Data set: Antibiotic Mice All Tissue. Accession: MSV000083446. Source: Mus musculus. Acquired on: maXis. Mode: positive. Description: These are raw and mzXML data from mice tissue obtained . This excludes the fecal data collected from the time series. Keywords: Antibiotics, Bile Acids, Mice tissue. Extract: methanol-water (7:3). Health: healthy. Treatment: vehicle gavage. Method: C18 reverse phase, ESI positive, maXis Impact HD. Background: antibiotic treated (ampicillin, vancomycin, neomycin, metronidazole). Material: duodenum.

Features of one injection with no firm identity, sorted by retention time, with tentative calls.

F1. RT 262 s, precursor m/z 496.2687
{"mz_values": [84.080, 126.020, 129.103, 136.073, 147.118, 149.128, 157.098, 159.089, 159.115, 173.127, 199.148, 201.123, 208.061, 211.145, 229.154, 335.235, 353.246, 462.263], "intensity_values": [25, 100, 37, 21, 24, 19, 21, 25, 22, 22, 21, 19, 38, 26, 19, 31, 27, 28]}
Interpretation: The ion is C26H42NO6S+. Class: Steroids and steroid derivatives. A better scan would help confirm this.
Peaks:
m/z 84.080 C5H10N+
m/z 126.020 C2H8NO3S+
m/z 159.115 C12H15+
m/z 199.148 C15H19+
m/z 208.061 C10H10NO4+
m/z 335.235 C24H31O+
m/z 353.246 C24H33O2+

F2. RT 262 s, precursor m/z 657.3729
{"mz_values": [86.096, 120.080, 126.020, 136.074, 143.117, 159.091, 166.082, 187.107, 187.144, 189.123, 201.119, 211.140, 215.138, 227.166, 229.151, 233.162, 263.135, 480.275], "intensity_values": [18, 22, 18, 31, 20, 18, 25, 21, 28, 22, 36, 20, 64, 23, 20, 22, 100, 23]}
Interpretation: Fragments with one fitting formula: 159.091 C10H11N2+, 120.080 C8H10N+, 86.096 C5H12N+.

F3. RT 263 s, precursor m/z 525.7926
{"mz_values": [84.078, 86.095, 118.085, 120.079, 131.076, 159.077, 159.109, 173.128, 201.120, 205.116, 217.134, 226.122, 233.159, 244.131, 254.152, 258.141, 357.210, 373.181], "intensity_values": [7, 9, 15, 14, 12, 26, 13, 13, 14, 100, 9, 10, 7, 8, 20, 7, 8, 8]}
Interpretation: Fragments with one fitting formula: 118.085 C5H12NO2+, 86.095 C5H12N+.

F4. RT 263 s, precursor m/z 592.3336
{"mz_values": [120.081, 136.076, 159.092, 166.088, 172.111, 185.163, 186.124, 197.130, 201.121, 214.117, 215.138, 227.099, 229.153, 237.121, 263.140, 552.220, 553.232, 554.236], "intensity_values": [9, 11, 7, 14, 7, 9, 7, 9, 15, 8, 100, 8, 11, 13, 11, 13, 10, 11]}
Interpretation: Fragments with one fitting formula: 172.111 C12H14N+, 136.076 C8H10NO+, 120.081 C8H10N+.

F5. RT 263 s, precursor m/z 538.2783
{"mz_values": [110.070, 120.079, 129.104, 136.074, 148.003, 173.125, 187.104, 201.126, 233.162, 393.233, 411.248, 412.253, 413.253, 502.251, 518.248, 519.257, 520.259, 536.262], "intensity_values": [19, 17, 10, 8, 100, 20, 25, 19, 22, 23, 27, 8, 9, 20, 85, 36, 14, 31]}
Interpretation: Ion formula probably C26H45NNaO7S+. Class: Steroids and steroid derivatives.
Peaks:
m/z 120.079 C6H11NNa+
m/z 393.233 C22H35NO3S+•

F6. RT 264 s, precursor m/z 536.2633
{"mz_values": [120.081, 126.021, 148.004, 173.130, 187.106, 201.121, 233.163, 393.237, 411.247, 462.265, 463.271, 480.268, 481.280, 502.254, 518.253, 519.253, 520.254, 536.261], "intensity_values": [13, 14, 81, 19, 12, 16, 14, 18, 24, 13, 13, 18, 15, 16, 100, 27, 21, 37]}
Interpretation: Ion formula probably C26H43NNaO7S+. Class: Steroids and steroid derivatives.
Peaks:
m/z 120.081 C8H10N+
m/z 126.021 C2H8NO3S+
m/z 411.247 C24H36NaO4+
m/z 518.253 C26H41NNaO6S+ (H2O lost)
m/z 536.261 C26H43NNaO7S+ (precursor)

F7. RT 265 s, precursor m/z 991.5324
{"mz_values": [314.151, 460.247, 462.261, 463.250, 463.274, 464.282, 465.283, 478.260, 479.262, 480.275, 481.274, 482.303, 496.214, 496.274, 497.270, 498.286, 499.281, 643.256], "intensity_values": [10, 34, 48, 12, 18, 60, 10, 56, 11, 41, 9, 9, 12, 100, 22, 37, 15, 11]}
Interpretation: Ion formula probably C52H83N2O12S2+. Another ion of the same compound would help confirm this.
Peaks:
m/z 314.151 C22H20NO+
m/z 462.261 C29H36NO4+

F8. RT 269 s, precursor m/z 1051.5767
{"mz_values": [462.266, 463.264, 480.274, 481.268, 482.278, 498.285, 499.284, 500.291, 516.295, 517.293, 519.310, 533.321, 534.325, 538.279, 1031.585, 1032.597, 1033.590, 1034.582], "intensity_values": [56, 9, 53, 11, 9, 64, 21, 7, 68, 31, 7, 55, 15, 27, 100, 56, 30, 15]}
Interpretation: Ion formula probably C54H89N2O14P2+. This spectrum alone may not be enough to confirm it.

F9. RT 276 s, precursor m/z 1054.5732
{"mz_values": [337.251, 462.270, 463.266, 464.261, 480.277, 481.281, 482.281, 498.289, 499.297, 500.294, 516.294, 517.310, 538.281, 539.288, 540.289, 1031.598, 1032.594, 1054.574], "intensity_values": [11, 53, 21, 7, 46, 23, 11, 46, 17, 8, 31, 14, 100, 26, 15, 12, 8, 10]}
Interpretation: The ion is C52H90N2NaO14S2+. The selected precursor is its M+1 isotope peak.

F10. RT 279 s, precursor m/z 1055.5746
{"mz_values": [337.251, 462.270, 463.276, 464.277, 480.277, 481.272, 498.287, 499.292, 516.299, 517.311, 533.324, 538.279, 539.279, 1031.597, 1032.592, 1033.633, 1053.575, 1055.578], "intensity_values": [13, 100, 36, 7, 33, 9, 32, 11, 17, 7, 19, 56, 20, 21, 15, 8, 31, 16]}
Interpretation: The ion is C52H90N2NaO14S2+. The selected precursor is its M+2 isotope peak.

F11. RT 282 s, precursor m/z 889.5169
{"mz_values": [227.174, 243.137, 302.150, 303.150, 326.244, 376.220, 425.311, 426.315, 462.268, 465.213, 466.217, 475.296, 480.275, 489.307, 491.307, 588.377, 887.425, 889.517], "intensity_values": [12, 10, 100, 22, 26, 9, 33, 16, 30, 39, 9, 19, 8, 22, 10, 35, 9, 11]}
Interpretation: Tentatively CC(C)CC(N)C(=O)NC(CC(C)C)C(=O)NC(C(=O)NC(C(=O)NC(Cc1ccc(O)cc1)C(=O)N1CCCC1C(=O)NC(Cc1c[nH]c2ccccc12)C(=O)O)C(C)C)C(C)C or a related isomer (C47H68N8O9, [M+H]+).
Peaks:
m/z 227.174 C12H23N2O2+
m/z 243.137 C16H19O2+
m/z 302.150 C16H20N3O3+
m/z 889.517 C47H69N8O9+ (precursor)
Structure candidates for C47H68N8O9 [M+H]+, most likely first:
CC(C)CC(N)C(=O)NC(CC(C)C)C(=O)NC(C(=O)NC(C(=O)NC(Cc1ccc(O)cc1)C(=O)N1CCCC1C(=O)NC(Cc1c[nH]c2ccccc12)C(=O)O)C(C)C)C(C)C: 0.60
other: 0.40

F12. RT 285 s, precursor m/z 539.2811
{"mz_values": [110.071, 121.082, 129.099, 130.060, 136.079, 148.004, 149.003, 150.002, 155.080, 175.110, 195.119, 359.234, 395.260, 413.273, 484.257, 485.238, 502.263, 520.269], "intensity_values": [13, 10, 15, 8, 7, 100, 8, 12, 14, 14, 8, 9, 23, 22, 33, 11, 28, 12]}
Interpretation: Ion formula probably C26H45NNaO7S+. The selected precursor is its M+1 isotope peak.

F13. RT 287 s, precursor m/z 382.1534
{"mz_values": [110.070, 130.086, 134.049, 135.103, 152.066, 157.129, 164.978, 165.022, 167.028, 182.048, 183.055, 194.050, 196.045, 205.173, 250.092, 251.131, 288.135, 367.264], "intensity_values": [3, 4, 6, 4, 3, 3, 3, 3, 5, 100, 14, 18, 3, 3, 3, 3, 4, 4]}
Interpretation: C16H24N5O4S+; most likely C16H23N5O4S as [M+H]+. No structure assigned. Class: Purine nucleosides.
Peaks:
m/z 167.028 C7H7N2OS+
m/z 194.050 C9H10N2OS+•
Structure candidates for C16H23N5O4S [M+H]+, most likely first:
CSc1nc(NCC=C(C)C)c2ncn(C3OC(CO)C(O)C3O)c2n1: 0.44
C=C(C)CCOCC1OC(n2cnc3c(N)nc(SC)nc32)C(O)C1O: 0.11
C=C(C)CCNc1nc(SC)nc2c1ncn2C1OC(CO)C(O)C1O: 0.03
other: 0.42

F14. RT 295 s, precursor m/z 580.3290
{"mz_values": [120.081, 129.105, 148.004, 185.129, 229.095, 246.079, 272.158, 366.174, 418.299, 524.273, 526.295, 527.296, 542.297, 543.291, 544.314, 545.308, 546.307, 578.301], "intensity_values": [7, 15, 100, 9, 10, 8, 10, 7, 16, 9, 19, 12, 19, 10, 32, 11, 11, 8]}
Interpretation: Ion formula probably C29H51NNaO7S+. A better scan would help confirm this.
Peaks:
m/z 120.081 C8H10N+
m/z 148.004 C2H7NNaO3S+
m/z 246.079 C10H16NO4S+
m/z 366.174 C19H28NO4S+
m/z 418.299 C22H44NO4S+
m/z 527.296 C26H48NaO7S+ (C3H3N lost)

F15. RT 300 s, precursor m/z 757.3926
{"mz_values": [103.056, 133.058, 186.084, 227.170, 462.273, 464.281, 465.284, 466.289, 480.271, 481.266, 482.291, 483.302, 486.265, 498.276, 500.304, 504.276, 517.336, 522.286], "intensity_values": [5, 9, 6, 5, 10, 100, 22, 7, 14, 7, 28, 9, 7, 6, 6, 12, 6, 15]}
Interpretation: No confident match or formula.
